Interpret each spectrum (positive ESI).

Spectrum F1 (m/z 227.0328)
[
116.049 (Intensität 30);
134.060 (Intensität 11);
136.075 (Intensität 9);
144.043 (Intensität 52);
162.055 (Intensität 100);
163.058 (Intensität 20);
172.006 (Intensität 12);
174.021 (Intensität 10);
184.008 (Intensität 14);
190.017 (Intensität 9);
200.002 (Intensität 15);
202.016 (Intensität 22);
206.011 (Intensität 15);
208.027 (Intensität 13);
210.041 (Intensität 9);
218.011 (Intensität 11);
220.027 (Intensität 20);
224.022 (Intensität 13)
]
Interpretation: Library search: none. Ranked ion formulas (unconfirmed): C8H8ClN4O2+ (35% of fragment height). Retention 100 s.

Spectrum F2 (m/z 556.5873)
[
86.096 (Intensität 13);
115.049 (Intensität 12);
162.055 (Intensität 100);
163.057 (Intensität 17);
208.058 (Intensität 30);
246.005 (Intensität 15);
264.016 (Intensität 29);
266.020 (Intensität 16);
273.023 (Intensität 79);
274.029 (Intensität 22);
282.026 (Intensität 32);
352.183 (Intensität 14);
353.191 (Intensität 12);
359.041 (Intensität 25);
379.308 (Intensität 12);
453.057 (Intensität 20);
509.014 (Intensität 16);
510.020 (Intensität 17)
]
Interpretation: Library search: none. No formula scored well. Low-mass fragments fit 115.049 C4H7N2O2+, 86.096 C5H12N+. Retention 103 s.

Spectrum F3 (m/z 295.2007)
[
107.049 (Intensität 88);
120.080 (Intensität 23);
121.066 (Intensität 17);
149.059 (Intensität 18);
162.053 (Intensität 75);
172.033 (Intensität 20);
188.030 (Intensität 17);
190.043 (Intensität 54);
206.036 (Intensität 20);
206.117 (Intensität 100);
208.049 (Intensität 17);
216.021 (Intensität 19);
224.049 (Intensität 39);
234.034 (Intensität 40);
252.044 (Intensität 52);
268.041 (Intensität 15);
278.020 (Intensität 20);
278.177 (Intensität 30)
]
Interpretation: Tentative composition C16H27N2O3+. Some main peaks are unassigned, so the spectrum may be mixed. Retention 106 s.

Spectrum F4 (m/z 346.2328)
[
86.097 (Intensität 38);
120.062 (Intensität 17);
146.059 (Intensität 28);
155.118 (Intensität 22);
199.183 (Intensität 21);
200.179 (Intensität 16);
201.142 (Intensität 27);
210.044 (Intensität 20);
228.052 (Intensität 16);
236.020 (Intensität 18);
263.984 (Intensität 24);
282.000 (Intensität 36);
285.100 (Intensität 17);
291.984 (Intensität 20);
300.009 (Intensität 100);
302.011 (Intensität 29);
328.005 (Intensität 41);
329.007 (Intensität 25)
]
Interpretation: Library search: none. No formula scored well. Low-mass fragments fit 86.097 C5H12N+. Retention 109 s.

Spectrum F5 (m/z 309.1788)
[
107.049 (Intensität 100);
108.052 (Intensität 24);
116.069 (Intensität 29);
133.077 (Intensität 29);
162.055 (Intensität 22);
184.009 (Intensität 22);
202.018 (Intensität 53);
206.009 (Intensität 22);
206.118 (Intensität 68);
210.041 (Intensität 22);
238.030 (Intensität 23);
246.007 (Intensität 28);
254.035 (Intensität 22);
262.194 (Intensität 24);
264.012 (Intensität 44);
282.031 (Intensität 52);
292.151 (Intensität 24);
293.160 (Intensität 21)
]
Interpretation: Tentative composition C16H25N2O4+. This scan alone may not settle the call. Some main peaks are unassigned, so the spectrum may be mixed. Retention 109 s.

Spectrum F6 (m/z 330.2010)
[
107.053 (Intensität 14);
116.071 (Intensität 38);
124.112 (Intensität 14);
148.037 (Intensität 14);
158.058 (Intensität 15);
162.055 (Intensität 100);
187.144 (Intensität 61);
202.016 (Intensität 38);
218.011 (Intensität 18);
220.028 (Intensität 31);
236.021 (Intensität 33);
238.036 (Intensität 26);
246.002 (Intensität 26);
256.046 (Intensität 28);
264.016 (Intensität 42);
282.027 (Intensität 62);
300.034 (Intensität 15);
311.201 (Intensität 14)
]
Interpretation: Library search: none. No formula scored well. Low-mass fragments fit 124.112 C8H14N+, 116.071 C5H10NO2+. Retention 110 s.

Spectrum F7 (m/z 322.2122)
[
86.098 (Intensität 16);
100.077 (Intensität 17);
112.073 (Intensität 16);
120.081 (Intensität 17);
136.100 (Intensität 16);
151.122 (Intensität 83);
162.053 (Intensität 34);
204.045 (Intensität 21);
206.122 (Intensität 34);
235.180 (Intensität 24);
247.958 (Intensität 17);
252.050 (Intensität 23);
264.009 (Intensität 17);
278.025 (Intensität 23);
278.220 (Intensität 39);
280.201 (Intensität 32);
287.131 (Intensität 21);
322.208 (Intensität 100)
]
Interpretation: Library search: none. No formula scored well. Mass differences fit C2H2O to 280.201. Low-mass fragments fit 120.081 C8H10N+. Retention 111 s.

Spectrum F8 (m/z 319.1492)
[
120.045 (Intensität 15) [C7H6NO+];
128.105 (Intensität 19);
132.045 (Intensität 30) [C8H6NO+];
132.081 (Intensität 11) [C9H10N+];
134.061 (Intensität 16) [C8H8NO+];
202.098 (Intensität 13) [C11H12N3O+];
230.089 (Intensität 16);
231.076 (Intensität 45) [C12H11N2O3+];
232.075 (Intensität 17);
233.142 (Intensität 12);
257.102 (Intensität 19) [C13H13N4O2+];
259.118 (Intensität 32) [C13H15N4O2+];
260.116 (Intensität 12);
277.129 (Intensität 100) [C13H17N4O3+];
278.127 (Intensität 13);
284.116 (Intensität 30) [C14H14N5O2+];
285.113 (Intensität 16);
302.125 (Intensität 53) [C14H16N5O3+]
]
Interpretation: Tentative composition C14H19N6O3+. This scan alone may not settle the call. (p = 0.71). Retention 117 s.

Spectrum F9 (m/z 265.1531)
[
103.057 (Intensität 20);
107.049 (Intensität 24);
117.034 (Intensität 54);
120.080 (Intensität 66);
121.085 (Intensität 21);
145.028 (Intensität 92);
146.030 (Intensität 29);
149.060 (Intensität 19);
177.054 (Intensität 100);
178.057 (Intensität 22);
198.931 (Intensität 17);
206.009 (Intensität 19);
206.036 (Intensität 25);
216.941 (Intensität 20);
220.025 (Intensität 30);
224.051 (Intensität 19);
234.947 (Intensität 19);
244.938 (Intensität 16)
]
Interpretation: The ion is C14H21N2O3+. This scan alone may not settle the call. Retention 117 s.

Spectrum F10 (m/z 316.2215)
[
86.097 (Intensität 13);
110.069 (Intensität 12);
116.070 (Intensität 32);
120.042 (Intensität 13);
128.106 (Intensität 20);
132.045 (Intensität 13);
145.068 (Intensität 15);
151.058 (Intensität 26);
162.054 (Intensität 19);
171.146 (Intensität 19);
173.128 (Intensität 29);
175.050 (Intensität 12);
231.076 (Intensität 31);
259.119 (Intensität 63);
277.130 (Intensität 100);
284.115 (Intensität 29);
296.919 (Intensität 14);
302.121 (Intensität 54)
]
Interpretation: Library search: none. No formula scored well. Low-mass fragments fit 116.070 C5H10NO2+, 86.097 C5H12N+. Retention 120 s.

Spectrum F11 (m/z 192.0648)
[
80.948 (Intensität 11);
91.055 (Intensität 10) [C7H7+];
96.065 (Intensität 8);
110.071 (Intensität 34);
116.051 (Intensität 12);
117.056 (Intensität 21);
118.064 (Intensität 24);
127.001 (Intensität 10);
128.030 (Intensität 9);
128.051 (Intensität 12) [C9H6N+];
129.949 (Intensität 10);
133.052 (Intensität 14);
146.059 (Intensität 100) [C9H8NO+];
146.934 (Intensität 9);
147.063 (Intensität 25);
160.011 (Intensität 9);
165.021 (Intensität 11);
178.135 (Intensität 9)
]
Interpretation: Ion C10H10NO3+, likely [M+H]+ of C10H9NO3; structure open. (p = 0.71). Retention 127 s.

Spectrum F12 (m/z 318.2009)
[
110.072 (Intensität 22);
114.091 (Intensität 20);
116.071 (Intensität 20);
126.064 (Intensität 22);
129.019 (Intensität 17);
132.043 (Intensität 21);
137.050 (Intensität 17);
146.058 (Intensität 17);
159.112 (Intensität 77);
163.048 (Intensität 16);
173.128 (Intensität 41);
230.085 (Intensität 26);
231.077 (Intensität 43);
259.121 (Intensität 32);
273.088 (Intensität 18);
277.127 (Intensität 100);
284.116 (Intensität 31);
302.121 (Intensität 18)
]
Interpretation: Tentative composition C14H28N3O5+. This scan alone may not settle the call. Some main peaks are unassigned, so the spectrum may be mixed. Retention 128 s.

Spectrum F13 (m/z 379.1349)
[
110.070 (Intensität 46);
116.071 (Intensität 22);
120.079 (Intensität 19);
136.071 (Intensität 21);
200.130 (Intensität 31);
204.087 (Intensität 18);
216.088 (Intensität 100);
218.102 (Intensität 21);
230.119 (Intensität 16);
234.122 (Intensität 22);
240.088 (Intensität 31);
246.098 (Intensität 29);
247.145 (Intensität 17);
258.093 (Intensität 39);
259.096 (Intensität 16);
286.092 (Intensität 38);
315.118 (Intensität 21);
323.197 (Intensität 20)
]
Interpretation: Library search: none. No formula scored well. Mass differences fit CH2O2 + H2O to 315.118. Low-mass fragments fit 116.071 C5H10NO2+. Retention 135 s.

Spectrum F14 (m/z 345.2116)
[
84.082 (Intensität 16) [C5H10N+];
86.097 (Intensität 19) [C5H12N+];
110.023 (Intensität 29) [C5H4NO2+];
116.069 (Intensität 19);
118.084 (Intensität 20);
127.087 (Intensität 100) [C6H11N2O+];
132.103 (Intensität 18) [C6H14NO2+];
138.050 (Intensität 23);
141.102 (Intensität 94) [C7H13N2O+];
150.878 (Intensität 15);
152.071 (Intensität 44) [C8H10NO2+];
155.118 (Intensität 54) [C8H15N2O+];
169.099 (Intensität 36);
183.114 (Intensität 28);
186.123 (Intensität 77) [C8H16N3O2+];
187.121 (Intensität 21);
200.139 (Intensität 57) [C9H18N3O2+];
265.156 (Intensität 23) [C14H21N2O3+]
]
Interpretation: Ion C15H29N4O5+, likely [M+H]+ of C15H28N4O5; structure open. This scan alone may not settle the call. (p = 0.85). Retention 137 s.
Structure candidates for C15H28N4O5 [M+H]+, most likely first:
  Asn-Val-Leu, CC(C)CC(NC(=O)C(NC(=O)C(N)CC(N)=O)C(C)C)C(=O)O 0.15
  Asn-Val-Ile, CCC(C)C(NC(=O)C(NC(=O)C(N)CC(N)=O)C(C)C)C(=O)O 0.04
  other 0.81

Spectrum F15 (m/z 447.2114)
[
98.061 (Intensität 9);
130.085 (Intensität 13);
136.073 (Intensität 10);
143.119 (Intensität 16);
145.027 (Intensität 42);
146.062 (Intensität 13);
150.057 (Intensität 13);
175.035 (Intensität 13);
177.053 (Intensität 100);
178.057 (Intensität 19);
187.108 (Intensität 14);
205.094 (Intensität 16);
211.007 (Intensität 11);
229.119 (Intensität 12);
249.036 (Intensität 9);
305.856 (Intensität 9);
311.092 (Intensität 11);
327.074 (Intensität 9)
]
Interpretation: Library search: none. No formula scored well. Low-mass fragments fit 143.119 C7H15N2O+, 98.061 C5H8NO+. Retention 138 s.

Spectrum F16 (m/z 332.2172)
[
86.096 (Intensität 12) [C5H12N+];
101.073 (Intensität 18);
109.851 (Intensität 12);
110.097 (Intensität 12) [C7H12N+];
120.079 (Intensität 27);
128.109 (Intensität 16);
129.101 (Intensität 16);
142.124 (Intensität 16) [C8H16NO+];
143.114 (Intensität 21);
149.113 (Intensität 12);
155.118 (Intensität 19) [C8H15N2O+];
173.128 (Intensität 100) [C8H17N2O2+];
185.160 (Intensität 12);
186.024 (Intensität 12);
187.144 (Intensität 49) [C9H19N2O2+];
188.073 (Intensität 24);
203.081 (Intensität 16);
231.175 (Intensität 12)
]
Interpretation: Ion C15H30N3O5+, likely [M+H]+ of C15H29N3O5; structure open. This scan alone may not settle the call. (p = 0.91). Retention 139 s.
Structure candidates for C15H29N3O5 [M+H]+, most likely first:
  Thr-Val-Ile, CCC(C)C(NC(=O)C(NC(=O)C(N)C(C)O)C(C)C)C(=O)O 0.17
  Thr-Val-Leu, CC(C)CC(NC(=O)C(NC(=O)C(N)C(C)O)C(C)C)C(=O)O 0.16
  other 0.67

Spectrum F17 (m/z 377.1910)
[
86.097 (Intensität 22) [C5H12N+];
102.058 (Intensität 27);
116.070 (Intensität 26) [C5H10NO2+];
117.056 (Intensität 26) [C5H9O3+];
120.081 (Intensität 27) [C8H10N+];
138.092 (Intensität 22) [C8H12NO+];
164.107 (Intensität 26) [C10H14NO+];
166.093 (Intensität 25);
182.116 (Intensität 36);
183.150 (Intensität 22) [C10H19N2O+];
188.093 (Intensität 22) [C8H14NO4+];
190.107 (Intensität 43) [C8H16NO4+];
200.092 (Intensität 29) [C9H14NO4+];
200.127 (Intensität 100) [C10H18NO3+];
202.106 (Intensität 27) [C9H16NO4+];
218.101 (Intensität 79) [C9H16NO5+];
323.196 (Intensität 27);
377.194 (Intensität 22) [C16H29N2O8+ (precursor)]
]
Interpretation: Tentative composition C16H29N2O8+. This spectrum alone may not be enough to confirm it. (p = 0.56). Retention 140 s.

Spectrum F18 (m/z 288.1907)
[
84.080 (Intensität 12) [C5H10N+];
86.097 (Intensität 49) [C5H12N+];
112.086 (Intensität 10) [C5H10N3+];
116.071 (Intensität 16) [C5H10NO2+];
118.082 (Intensität 11);
120.081 (Intensität 12) [C8H10N+];
128.108 (Intensität 14);
129.102 (Intensität 100) [C6H13N2O+];
130.105 (Intensität 10);
139.082 (Intensität 13);
143.118 (Intensität 48) [C7H15N2O+];
148.086 (Intensität 15) [C8H10N3+];
158.096 (Intensität 10) [C11H12N+];
163.063 (Intensität 10);
171.115 (Intensität 15);
178.058 (Intensität 15);
181.135 (Intensität 11);
246.938 (Intensität 11)
]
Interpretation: Ion C13H26N3O4+, likely [M+H]+ of C13H25N3O4; structure open. This scan alone may not settle the call. (p = 0.86). Retention 141 s.
Structure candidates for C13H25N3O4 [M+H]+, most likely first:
  Gly-Val-Ile, CCC(C)C(NC(=O)C(NC(=O)CN)C(C)C)C(=O)O 0.12
  Val-Gly-Ile, CCC(C)C(NC(=O)CNC(=O)C(N)C(C)C)C(=O)O 0.11
  Gly-Ile-Val, CCC(C)C(NC(=O)CN)C(=O)NC(C(=O)O)C(C)C 0.07
  Gly-Val-Leu, CC(C)CC(NC(=O)C(NC(=O)CN)C(C)C)C(=O)O 0.04
  other 0.66

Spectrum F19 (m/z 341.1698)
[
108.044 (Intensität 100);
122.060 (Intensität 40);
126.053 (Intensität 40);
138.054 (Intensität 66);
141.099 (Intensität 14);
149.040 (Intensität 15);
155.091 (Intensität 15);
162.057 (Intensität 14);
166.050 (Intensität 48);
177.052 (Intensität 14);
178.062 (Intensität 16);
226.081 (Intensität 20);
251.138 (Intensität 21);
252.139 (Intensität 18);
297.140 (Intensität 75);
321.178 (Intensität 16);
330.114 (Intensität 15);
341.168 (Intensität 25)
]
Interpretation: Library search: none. No formula scored well. Retention 144 s.

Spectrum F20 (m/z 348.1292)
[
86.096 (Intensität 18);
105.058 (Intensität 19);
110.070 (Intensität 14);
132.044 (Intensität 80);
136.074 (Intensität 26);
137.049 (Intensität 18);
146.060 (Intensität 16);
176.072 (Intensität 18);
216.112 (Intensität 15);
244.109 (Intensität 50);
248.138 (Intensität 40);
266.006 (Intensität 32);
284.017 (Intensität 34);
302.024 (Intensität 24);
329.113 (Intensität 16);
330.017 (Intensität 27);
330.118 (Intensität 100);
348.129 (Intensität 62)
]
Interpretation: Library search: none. No formula scored well. Mass differences fit H2O to 330.118. Low-mass fragments fit 86.096 C5H12N+. Retention 146 s.

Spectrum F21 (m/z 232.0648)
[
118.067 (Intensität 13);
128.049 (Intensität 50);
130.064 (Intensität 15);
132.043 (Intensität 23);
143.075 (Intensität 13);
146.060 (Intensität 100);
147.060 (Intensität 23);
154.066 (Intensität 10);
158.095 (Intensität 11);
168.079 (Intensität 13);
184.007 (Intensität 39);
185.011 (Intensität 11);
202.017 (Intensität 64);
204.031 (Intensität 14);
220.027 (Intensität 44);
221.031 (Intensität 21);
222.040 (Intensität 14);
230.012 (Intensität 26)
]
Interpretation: Likely calcium adduct ion: CaC11H14NO2+. (p = 0.56). Retention 146 s.

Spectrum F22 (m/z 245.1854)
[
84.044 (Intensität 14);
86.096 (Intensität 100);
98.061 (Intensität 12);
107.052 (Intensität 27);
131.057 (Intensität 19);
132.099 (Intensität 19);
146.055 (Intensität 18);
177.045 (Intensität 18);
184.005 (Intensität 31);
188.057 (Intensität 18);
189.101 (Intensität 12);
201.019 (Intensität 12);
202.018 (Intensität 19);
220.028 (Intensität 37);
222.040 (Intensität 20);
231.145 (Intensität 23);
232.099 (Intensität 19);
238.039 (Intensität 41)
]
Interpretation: Tentative composition C12H25N2O3+. This scan alone may not settle the call. Some main peaks are unassigned, so the spectrum may be mixed. Retention 156 s.

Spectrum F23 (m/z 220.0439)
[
92.080 (Intensität 9);
95.047 (Intensität 8);
107.047 (Intensität 11);
115.867 (Intensität 8);
118.065 (Intensität 15) [C8H8N+];
128.049 (Intensität 58) [C9H6N+];
130.064 (Intensität 15) [C9H8N+];
132.043 (Intensität 17);
132.079 (Intensität 9);
133.050 (Intensität 14);
146.060 (Intensität 100) [C9H8NO+];
150.049 (Intensität 15);
184.006 (Intensität 37);
190.010 (Intensität 7);
202.016 (Intensität 74);
203.020 (Intensität 13);
204.032 (Intensität 13);
215.040 (Intensität 8)
]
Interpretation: Ion C11H10NO2S+, likely [M+H]+ of C11H9NO2S; structure open. This scan alone may not settle the call. (p = 0.71). Retention 157 s.

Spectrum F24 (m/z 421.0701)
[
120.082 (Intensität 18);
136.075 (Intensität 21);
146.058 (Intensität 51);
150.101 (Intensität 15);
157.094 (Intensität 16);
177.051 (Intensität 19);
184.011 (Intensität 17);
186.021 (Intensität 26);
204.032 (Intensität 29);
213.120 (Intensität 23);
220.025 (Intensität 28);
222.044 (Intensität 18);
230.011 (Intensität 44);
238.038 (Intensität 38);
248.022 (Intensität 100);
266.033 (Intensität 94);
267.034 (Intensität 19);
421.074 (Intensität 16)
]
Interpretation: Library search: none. No formula scored well. Low-mass fragments fit 120.082 C8H10N+. Retention 157 s.

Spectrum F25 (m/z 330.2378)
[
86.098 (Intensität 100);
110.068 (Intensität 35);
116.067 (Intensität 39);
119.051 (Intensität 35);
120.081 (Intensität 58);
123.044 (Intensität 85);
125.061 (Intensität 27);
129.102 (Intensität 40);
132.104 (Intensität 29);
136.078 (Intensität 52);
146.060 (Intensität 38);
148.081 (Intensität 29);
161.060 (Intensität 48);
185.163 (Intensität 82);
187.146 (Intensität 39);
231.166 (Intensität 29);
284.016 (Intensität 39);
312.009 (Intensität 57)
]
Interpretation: Tentative composition C16H32N3O4+. This scan alone may not settle the call. Retention 158 s.

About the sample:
Source: Mus musculus
Acquired on: maXis
Method: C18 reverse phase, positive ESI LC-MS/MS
Treatment stage: Treatment
Treatment: 2FL in drinking water
Material: feces
Time: day of treatment: d1
Accession: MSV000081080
